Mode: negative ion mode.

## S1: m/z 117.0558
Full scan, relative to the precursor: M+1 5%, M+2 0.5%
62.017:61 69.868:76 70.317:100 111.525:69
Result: Composition C5H9O3-; not identified further. This scan alone may not settle the call. Some main peaks are unassigned, so the spectrum may be mixed. Observed at 4.0 min. Collision energy 30.

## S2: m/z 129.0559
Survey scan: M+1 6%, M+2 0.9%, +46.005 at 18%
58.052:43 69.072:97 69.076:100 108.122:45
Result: Composition C6H9O3-; not identified further. Some main peaks are unassigned, so the spectrum may be mixed. Observed at 4.1 min. Collision energy 30.

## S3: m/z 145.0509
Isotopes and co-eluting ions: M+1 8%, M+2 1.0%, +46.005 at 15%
59.186:14 67.524:14 70.466:22 83.050:89[C5H7O- loss of CH2O3] 97.441:18 101.061:100[C5H9O2- loss of CO2] 127.789:16 131.632:14 141.303:15 145.051:26[precursor]
Result: Composition C6H9O4-; not identified further. Likely class: Fatty Acyls. Observed at 4.1 min. Collision energy 30.

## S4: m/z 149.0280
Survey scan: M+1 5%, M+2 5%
54.948:5 75.874:5 101.024:29[C4H5O3- loss of CH4S] 149.028:100[precursor]
Result: Ion C5H9O3S-, likely [M-H]- of C5H10O3S; structure open. Observed at 4.1 min. Collision energy 30.
Possible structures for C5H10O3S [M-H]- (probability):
  0.41 2-hydroxy-4-(methylthio)butanoate, CSCCC(O)C(=O)O
  0.03 1,1-dihydroxy-4-methylsulfanylbutan-2-one, CSCCC(=O)C(O)O
  0.56 not listed

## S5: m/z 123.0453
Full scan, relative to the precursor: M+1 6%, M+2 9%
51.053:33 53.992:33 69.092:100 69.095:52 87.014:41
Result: Composition C7H7O2-; not identified further. Some main peaks are unassigned, so the spectrum may be mixed. Observed at 4.2 min. Collision energy 30.

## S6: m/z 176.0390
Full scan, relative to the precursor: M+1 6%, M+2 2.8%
84.045:32[C4H6NO- loss of C2H4O2S] 97.858:6 98.025:100[C4H4NO2- loss of C2H6OS] 128.035:86[C5H6NO3- loss of CH4S] 132.047:6 176.038:74[precursor]
Result: Likely N-formyl-l-methionine, CSCCC(NC=O)C(=O)O (C6H11NO3S, [M-H]-). Observed at 4.2 min. Collision energy 30.
Possible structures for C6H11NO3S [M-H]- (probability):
  0.74 N-formyl-l-methionine, CSCCC(NC=O)C(=O)O
  0.26 not listed

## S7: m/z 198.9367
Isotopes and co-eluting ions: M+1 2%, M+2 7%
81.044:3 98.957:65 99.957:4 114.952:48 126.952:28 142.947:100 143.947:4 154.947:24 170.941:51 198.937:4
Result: Reads as inorganic or metal-containing ion. Observed at 4.3 min. Collision energy 30.

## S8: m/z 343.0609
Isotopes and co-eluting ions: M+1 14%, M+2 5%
71.014:12[C3H3O2-] 115.004:26[C4H3O4-] 132.030:13[C4H6NO4-] 139.051:14[C6H7N2O2-] 184.044:10[C8H10NO2S- loss of C5H5NO5] 193.062:10[C9H9N2O3- loss of C4H6O4S] 227.050:10[C9H11N2O3S- loss of C4H4O4] 281.113:14 300.111:11 343.061:100[precursor]
Result: Tentative composition C13H15N2O7S-. Observed at 4.3 min. Collision energy 30.

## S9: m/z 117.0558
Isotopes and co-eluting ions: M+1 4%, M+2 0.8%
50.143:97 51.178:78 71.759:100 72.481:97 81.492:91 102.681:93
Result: Composition C5H9O3-; not identified further. This scan alone may not settle the call. Some main peaks are unassigned, so the spectrum may be mixed. Observed at 4.3 min. Collision energy 30.

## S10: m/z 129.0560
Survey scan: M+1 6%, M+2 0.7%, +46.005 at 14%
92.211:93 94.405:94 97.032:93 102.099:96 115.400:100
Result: Composition C6H9O3-; not identified further. This scan alone may not settle the call. Some main peaks are unassigned, so the spectrum may be mixed. Observed at 4.3 min. Collision energy 30.

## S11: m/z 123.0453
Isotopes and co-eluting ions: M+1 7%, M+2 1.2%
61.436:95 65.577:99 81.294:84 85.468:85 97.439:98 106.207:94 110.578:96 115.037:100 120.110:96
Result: Composition C7H7O2-; not identified further. This scan alone may not settle the call. Some main peaks are unassigned, so the spectrum may be mixed. Observed at 4.4 min. Collision energy 30.

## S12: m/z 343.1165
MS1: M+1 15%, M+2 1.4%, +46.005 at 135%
92.051:13[C6H6N-] 111.031:15 136.040:29[C7H6NO2-] 148.041:21[C8H6NO2- loss of C7H9N5O2] 154.033:7 157.077:6[C10H9N2- loss of C5H6N4O4] 163.062:13[C7H7N4O- loss of C8H8N2O3] 258.089:32[C13H12N3O3- loss of C2H3N3O] 300.110:100[C14H14N5O3- loss of HNCO] 343.114:12[precursor]
Result: Tentatively Nc1nc2c(c(=O)[nH]1)N(C=O)C(CNc1ccc(C(=O)O)cc1)CN2 (C15H16N6O4, [M-H]-). Observed at 4.5 min. Collision energy 30.
Possible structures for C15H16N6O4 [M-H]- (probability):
  0.53 Nc1nc2c(c(=O)[nH]1)N(C=O)C(CNc1ccc(C(=O)O)cc1)CN2
  0.04 Nc1nc2c(c(=O)[nH]1)NC(CN(C=O)c1ccc(C(=O)O)cc1)CN2
  0.43 not listed

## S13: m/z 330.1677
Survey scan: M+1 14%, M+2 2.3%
98.025:16[C4H4NO2-] 116.072:51[C5H10NO2-] 124.077:15[C7H10NO-] 130.087:13[C6H12NO2-] 152.072:33[C8H10NO2- loss of C6H14N2O4] 215.141:18[C10H19N2O3- loss of C4H5NO3] 251.141:11[C13H19N2O3- loss of CH5NO3] 295.130:100[C14H19N2O5- loss of H2O + NH3] 312.157:65[C14H22N3O5- loss of H2O] 330.168:98[precursor]
Result: [M-H]- of C14H25N3O6; a weak lead is Asp-Val-Val, CC(C)C(NC(=O)C(NC(=O)C(N)CC(=O)O)C(C)C)C(=O)O or something close to it. Likely class: Polypeptides. Observed at 4.5 min. Collision energy 30.
Possible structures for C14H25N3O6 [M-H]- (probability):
  0.53 Asp-Val-Val, CC(C)C(NC(=O)C(NC(=O)C(N)CC(=O)O)C(C)C)C(=O)O
  0.47 not listed

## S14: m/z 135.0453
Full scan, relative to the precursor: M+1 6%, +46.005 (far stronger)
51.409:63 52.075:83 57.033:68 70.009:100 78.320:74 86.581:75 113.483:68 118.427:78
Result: Composition C8H7O2-; not identified further. This scan alone may not settle the call. Some main peaks are unassigned, so the spectrum may be mixed. Observed at 4.6 min. Collision energy 30.

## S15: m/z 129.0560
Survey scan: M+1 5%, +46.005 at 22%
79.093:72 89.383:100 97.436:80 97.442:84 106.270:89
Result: Composition C6H9O3-; not identified further. This scan alone may not settle the call. Some main peaks are unassigned, so the spectrum may be mixed. Observed at 4.6 min. Collision energy 30.

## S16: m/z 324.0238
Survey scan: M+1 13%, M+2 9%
218.981:5 219.989:17 231.021:5[C9H5N5OS-•] 259.017:3 261.986:5 262.996:11 277.982:3 290.990:3 306.013:13[C11H8N5O2S2- loss of H2O] 324.024:100[precursor]
Result: Tentative composition C11H10N5O3S2-. Observed at 4.6 min. Collision energy 30.

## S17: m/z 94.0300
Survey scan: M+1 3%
50.036:4 66.035:76[C4H4N- loss of CO] 74.749:3 94.030:100[precursor]
Result: Composition C5H4NO-; not identified further. May be an in-source fragment. Observed at 4.7 min. Collision energy 30.

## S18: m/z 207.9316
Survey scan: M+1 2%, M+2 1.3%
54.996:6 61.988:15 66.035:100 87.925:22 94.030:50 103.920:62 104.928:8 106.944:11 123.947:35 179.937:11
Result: Reads as inorganic or metal-containing ion. Observed at 4.7 min. Collision energy 30.

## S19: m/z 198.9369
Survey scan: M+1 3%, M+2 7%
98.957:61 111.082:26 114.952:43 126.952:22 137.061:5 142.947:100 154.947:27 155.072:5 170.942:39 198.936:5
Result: Reads as inorganic or metal-containing ion. Observed at 4.8 min. Collision energy 30.

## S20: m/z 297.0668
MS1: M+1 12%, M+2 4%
68.031:6 135.009:1 135.031:100[C5H3N4O- loss of C6H10O3S] 136.035:1 229.156:2 297.066:46[precursor]
Result: Likely 5'-Methylthioinosine, CSCC1OC(n2cnc3c(=O)[nH]cnc32)C(O)C1O or a close isomer (C11H14N4O4S, [M-H]-). Observed at 4.8 min. Collision energy 30.

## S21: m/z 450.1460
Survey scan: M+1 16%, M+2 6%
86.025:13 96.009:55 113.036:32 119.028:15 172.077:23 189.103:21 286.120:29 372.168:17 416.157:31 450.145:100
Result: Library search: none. No confident formula. Neutral losses: H2S to 416.157. Observed at 4.8 min. Collision energy 30.

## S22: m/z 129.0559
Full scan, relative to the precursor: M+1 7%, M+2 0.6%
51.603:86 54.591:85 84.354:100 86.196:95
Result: Composition C6H9O3-; not identified further. This scan alone may not settle the call. Some main peaks are unassigned, so the spectrum may be mixed. Observed at 4.8 min. Collision energy 30.

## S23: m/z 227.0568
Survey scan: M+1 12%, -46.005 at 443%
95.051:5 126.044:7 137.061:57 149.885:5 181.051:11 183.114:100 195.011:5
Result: Composition C10H11O6-; not identified further. Observed at 4.9 min. Collision energy 30.

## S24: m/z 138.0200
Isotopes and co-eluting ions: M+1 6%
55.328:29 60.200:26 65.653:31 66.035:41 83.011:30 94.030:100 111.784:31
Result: Ion C6H4NO3-, likely [M-H]- of C6H5NO3; structure open. Some main peaks are unassigned, so the spectrum may be mixed. Observed at 4.9 min. Collision energy 30.

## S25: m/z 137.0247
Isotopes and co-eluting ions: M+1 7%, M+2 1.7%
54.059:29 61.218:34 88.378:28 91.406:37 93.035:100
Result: Composition C7H5O3-; not identified further. This scan alone may not settle the call. Some main peaks are unassigned, so the spectrum may be mixed. Observed at 5.1 min. Collision energy 30.

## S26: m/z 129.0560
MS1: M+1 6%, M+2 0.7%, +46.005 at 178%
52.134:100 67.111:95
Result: Tentative composition C6H9O3-. This scan alone may not settle the call. Some main peaks are unassigned, so the spectrum may be mixed. Observed at 5.1 min. Collision energy 30.

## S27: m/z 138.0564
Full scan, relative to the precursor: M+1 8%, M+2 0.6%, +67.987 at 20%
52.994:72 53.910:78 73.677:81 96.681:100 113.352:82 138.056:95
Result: Tentative composition C7H8NO2-. This scan alone may not settle the call. Some main peaks are unassigned, so the spectrum may be mixed. Observed at 5.1 min. Collision energy 30.

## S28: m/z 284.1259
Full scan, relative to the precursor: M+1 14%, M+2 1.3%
73.041:25[C2H5N2O-] 96.009:8[C4H2NO2- loss of C8H16N2O3] 109.017:29[C5H3NO2-•] 130.087:24[C6H12NO2- loss of C6H6N2O3] 137.035:16[C6H5N2O2- loss of C6H13NO3] 155.046:37[C6H7N2O3- loss of C6H11NO2] 166.087:20[C9H12NO2- loss of C3H6N2O3] 170.058:7[C6H8N3O3- loss of C6H10O2] 210.077:100[C10H12NO4- loss of C2H6N2O] 284.126:62[precursor]
Result: Tentative composition C12H18N3O5-. Observed at 5.1 min. Collision energy 30.

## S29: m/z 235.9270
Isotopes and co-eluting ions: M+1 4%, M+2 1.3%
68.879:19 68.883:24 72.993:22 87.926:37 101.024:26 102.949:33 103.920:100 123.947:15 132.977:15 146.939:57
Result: Reads as inorganic or metal-containing ion. Observed at 5.2 min. Collision energy 30.

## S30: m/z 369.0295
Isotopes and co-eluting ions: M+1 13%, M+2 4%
109.030:8[C6H5O2-] 125.025:9[C6H5O3-] 137.025:8[C7H5O3-] 151.040:6[C8H7O3-] 179.035:5[C9H7O4- loss of C6H6O5S] 203.071:9[C12H11O3- loss of C3H2O6S] 230.997:12[C8H7O6S- loss of C7H6O3] 245.082:14[C14H13O4- loss of CO5S] 289.072:40[C15H13O6- loss of SO3] 369.029:100[precursor]
Result: [M-H]- of C15H14O9S; a weak lead is Catechin 3'-sulfate, O=S(=O)(O)Oc1cc(C2Oc3cc(O)cc(O)c3CC2O)ccc1O or something close to it. Observed at 5.3 min. Collision energy 30.

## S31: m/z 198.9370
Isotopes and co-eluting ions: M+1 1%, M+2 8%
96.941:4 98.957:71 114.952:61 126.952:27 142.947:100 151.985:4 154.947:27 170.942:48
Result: Reads as inorganic or metal-containing ion. Observed at 5.3 min. Collision energy 30.

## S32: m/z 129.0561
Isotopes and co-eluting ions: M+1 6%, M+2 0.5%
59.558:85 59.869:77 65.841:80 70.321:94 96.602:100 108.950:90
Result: Composition C6H9O3-; not identified further. This scan alone may not settle the call. Some main peaks are unassigned, so the spectrum may be mixed. Observed at 5.4 min. Collision energy 30.

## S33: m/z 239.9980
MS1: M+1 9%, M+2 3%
144.947:1 160.041:100[C9H6NO2- loss of SO3] 161.045:3 183.914:2 215.944:2 239.998:25[precursor]
Result: Ion C9H6NO5S-, likely [M-H]- of C9H7NO5S; structure open. Observed at 5.4 min. Collision energy 30.

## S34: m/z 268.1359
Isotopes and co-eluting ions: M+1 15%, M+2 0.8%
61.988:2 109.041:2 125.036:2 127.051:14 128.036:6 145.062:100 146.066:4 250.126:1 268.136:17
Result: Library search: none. No confident formula. Observed at 5.4 min. Collision energy 30.

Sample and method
Acquired on: Thermo Scientific Q Exactive Plus
